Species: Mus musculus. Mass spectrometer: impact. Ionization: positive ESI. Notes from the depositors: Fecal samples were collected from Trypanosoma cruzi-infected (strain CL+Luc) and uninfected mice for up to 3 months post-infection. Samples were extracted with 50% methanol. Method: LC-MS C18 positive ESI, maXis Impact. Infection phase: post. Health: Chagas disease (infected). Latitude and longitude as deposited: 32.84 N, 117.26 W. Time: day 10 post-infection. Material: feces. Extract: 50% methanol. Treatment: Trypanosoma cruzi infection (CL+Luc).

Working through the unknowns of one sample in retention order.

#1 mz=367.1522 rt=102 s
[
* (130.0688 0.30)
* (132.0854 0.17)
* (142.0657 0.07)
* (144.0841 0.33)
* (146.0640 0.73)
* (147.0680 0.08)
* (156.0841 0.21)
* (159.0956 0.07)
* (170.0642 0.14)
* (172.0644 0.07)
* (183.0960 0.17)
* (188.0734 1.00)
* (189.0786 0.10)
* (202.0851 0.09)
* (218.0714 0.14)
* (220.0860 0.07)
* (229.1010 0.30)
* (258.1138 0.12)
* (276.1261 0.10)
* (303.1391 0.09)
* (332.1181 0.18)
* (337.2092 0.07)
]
Tentative composition C17H23N2O7+. The call may need more than this one scan.

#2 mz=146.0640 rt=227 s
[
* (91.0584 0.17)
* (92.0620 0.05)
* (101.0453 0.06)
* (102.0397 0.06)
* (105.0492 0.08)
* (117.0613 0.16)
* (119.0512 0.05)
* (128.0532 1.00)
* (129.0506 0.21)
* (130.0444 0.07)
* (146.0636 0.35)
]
Ion C6H12NOS+, likely [M+H]+ of C6H11NOS; structure open. A better scan would help confirm this. Estimated probability 0.79.
Assigned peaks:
  m/z 91.0584 C4H11S+ (loss of C2HNO)
  m/z 128.0532 C6H10NS+ (loss of H2O)
  m/z 146.0636 C6H12NOS+ precursor

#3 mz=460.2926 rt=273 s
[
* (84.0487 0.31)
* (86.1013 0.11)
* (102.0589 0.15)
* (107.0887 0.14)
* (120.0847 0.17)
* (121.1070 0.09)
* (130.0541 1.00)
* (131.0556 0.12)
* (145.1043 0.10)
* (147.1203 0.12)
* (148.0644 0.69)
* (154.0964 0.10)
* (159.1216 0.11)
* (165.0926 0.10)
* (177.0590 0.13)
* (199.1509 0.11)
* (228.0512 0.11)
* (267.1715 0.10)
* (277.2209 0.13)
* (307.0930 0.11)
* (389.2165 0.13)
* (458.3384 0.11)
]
Tentative composition C23H42NO8+. The call may need more than this one scan. Some main peaks are unassigned, so the spectrum may be mixed.

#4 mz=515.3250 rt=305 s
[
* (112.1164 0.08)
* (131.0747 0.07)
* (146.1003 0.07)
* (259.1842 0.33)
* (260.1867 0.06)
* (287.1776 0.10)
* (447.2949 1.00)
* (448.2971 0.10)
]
Ion C28H43N4O5+, likely [M+H]+ of C28H42N4O5; structure open.

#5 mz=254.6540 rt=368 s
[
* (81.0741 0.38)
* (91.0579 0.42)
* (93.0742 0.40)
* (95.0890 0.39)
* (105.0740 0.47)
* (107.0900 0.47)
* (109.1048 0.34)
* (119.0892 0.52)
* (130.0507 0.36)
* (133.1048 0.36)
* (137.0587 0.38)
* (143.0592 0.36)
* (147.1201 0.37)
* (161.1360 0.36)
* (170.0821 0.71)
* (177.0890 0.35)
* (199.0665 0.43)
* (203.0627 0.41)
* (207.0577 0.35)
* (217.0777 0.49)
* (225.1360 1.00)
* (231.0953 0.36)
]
No formula scored well. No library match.
